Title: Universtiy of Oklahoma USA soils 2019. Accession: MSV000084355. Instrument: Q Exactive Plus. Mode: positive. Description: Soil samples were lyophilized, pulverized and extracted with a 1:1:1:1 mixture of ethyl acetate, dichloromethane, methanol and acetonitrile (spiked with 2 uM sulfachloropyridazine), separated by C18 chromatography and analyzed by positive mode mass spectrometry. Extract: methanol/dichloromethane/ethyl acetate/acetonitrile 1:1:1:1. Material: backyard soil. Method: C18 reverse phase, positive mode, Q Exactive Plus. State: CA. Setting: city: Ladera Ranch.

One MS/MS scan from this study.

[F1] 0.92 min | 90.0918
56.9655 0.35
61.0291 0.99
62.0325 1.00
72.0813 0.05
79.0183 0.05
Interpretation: Tentative composition C4H12NO+. This ion alone may not settle the call. Some main peaks are unassigned, so the spectrum may be mixed.
